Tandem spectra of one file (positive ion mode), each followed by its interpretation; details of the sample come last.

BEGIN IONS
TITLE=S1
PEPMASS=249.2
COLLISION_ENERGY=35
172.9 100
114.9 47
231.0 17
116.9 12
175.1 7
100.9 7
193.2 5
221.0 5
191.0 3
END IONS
Tentative composition C13H29O4+. This spectrum alone may not be enough to confirm it. Observed at 50.6 min.

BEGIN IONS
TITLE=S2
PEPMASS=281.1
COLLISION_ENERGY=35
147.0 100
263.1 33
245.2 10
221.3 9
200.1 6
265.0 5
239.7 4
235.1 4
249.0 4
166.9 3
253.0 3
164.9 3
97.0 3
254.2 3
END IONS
Tentative composition C14H17O6+. This spectrum alone may not be enough to confirm it. Observed at 50.6 min.

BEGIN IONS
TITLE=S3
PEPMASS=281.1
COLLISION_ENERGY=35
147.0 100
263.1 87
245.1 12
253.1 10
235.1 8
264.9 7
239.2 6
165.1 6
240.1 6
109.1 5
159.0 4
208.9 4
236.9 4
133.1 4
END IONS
Tentative composition C14H17O6+. This spectrum alone may not be enough to confirm it. Observed at 50.7 min.

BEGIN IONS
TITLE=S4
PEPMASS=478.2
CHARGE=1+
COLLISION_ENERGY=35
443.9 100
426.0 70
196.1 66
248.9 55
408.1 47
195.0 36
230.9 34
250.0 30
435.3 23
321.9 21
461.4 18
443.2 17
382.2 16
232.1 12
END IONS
Tentative composition C21H36NO11+. This spectrum alone may not be enough to confirm it. Observed at 50.8 min.

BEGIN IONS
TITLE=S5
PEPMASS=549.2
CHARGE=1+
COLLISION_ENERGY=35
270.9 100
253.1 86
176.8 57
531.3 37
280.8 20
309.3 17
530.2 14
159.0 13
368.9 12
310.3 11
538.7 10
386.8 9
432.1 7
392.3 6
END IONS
Tentative composition C27H33O12+. This spectrum alone may not be enough to confirm it. Observed at 51.1 min.

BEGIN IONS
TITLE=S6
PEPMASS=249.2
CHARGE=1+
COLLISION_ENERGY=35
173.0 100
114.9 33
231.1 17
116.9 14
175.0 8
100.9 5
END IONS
Tentative composition C13H29O4+. This spectrum alone may not be enough to confirm it. Observed at 51.5 min.

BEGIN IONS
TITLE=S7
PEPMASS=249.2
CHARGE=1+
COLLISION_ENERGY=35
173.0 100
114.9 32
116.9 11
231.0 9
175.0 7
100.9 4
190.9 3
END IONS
Tentative composition C13H29O4+. This spectrum alone may not be enough to confirm it. Observed at 51.9 min.

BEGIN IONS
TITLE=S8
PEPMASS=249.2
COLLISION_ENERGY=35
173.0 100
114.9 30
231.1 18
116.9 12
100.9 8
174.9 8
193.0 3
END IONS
Tentative composition C13H29O4+. This spectrum alone may not be enough to confirm it. Observed at 52.3 min.

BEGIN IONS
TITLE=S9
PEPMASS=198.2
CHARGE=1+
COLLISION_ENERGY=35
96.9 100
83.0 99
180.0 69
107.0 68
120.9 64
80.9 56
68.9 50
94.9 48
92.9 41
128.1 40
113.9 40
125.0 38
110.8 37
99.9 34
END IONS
Tentative composition C12H24NO+. This spectrum alone may not be enough to confirm it. Observed at 52.6 min.

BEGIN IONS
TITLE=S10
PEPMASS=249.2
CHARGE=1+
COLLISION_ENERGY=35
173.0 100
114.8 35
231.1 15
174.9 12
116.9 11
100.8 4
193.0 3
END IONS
Tentative composition C13H29O4+. This spectrum alone may not be enough to confirm it. Observed at 52.7 min.

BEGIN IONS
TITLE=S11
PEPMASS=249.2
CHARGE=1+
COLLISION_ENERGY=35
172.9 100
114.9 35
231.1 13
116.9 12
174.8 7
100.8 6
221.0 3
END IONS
Tentative composition C13H29O4+. This spectrum alone may not be enough to confirm it. Observed at 52.8 min.

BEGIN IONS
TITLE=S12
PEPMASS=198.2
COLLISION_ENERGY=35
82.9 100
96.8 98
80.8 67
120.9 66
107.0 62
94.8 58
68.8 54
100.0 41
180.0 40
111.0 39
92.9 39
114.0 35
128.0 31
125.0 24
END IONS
Tentative composition C12H24NO+. This spectrum alone may not be enough to confirm it. Observed at 53.0 min.

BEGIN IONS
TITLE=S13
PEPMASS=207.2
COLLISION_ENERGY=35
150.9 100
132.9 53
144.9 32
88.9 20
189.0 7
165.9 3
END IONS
Tentative composition C10H23O4+. This spectrum alone may not be enough to confirm it. Observed at 53.1 min.

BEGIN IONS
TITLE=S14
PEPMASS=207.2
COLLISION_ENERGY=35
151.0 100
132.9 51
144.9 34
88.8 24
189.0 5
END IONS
Tentative composition C10H23O4+. This spectrum alone may not be enough to confirm it. Observed at 53.1 min.

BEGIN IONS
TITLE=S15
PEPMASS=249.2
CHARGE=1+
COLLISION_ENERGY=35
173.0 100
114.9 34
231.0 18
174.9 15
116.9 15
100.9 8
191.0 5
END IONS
Tentative composition C13H29O4+. This spectrum alone may not be enough to confirm it. Observed at 53.1 min.

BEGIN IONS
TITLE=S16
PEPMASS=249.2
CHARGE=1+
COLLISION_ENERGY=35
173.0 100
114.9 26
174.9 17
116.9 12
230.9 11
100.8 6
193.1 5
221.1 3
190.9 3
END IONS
Tentative composition C13H29O4+. This spectrum alone may not be enough to confirm it. Observed at 53.2 min.

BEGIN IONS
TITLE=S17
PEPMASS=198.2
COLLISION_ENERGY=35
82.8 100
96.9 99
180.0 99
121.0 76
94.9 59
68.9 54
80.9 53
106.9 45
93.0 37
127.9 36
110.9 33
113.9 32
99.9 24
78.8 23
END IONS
Tentative composition C12H24NO+. This spectrum alone may not be enough to confirm it. Observed at 53.5 min.

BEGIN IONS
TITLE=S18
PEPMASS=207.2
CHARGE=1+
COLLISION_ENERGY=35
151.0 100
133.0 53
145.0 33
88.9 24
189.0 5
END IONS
Tentative composition C10H23O4+. This spectrum alone may not be enough to confirm it. Observed at 53.6 min.

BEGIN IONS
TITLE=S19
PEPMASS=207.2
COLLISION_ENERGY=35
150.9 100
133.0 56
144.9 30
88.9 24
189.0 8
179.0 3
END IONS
Tentative composition C10H23O4+. This spectrum alone may not be enough to confirm it. Observed at 53.6 min.

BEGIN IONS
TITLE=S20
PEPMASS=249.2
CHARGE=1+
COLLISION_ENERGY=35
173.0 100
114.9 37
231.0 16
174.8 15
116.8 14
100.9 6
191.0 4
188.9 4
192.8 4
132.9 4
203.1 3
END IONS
Tentative composition C13H29O4+. This spectrum alone may not be enough to confirm it. Observed at 53.7 min.

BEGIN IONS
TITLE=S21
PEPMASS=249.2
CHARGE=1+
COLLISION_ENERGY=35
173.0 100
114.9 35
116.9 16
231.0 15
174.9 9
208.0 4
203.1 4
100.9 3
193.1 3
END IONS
Tentative composition C13H29O4+. This spectrum alone may not be enough to confirm it. Observed at 53.7 min.

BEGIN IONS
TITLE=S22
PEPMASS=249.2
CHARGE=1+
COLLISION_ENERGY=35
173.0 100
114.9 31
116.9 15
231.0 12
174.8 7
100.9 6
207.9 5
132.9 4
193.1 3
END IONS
Tentative composition C13H29O4+. This spectrum alone may not be enough to confirm it. Observed at 54.1 min.

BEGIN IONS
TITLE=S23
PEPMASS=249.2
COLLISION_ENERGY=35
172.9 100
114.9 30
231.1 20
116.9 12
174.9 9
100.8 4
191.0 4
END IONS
Tentative composition C13H29O4+. This spectrum alone may not be enough to confirm it. Observed at 54.8 min.

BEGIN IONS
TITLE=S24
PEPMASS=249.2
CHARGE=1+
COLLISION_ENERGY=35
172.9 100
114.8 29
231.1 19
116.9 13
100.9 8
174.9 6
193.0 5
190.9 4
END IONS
Tentative composition C13H29O4+. This spectrum alone may not be enough to confirm it. Observed at 54.9 min.

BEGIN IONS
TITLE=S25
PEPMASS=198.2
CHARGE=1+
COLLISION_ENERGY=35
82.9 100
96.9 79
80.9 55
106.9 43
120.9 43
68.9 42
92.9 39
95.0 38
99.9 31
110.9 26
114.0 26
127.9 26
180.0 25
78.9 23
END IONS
Tentative composition C12H24NO+. This spectrum alone may not be enough to confirm it. Observed at 55.1 min.

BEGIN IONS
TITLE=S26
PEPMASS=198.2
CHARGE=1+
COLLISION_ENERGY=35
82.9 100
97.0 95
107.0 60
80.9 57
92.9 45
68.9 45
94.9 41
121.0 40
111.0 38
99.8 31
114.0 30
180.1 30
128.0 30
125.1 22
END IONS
Tentative composition C12H24NO+. This spectrum alone may not be enough to confirm it. Observed at 55.2 min.

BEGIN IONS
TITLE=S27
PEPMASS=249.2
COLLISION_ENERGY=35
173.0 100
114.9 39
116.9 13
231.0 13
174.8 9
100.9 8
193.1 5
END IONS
Tentative composition C13H29O4+. This spectrum alone may not be enough to confirm it. Observed at 55.3 min.

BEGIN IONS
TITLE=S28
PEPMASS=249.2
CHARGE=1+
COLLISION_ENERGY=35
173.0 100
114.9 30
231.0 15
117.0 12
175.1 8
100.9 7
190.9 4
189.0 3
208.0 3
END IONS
Tentative composition C13H29O4+. This spectrum alone may not be enough to confirm it. Observed at 55.3 min.

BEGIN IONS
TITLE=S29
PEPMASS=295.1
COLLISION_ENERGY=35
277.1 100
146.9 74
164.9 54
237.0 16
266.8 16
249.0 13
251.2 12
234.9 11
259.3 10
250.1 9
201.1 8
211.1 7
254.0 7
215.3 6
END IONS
Tentative composition C15H19O6+. This spectrum alone may not be enough to confirm it. Observed at 55.5 min.

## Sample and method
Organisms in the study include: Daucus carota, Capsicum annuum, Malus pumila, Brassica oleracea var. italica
Acquired on: LTQ-FT (Thermo Fisher Scientific)
Sample: organism: Cucurbita maxima; isolate: KDRI2022_SE62_KP014; tissue: fruit
Title: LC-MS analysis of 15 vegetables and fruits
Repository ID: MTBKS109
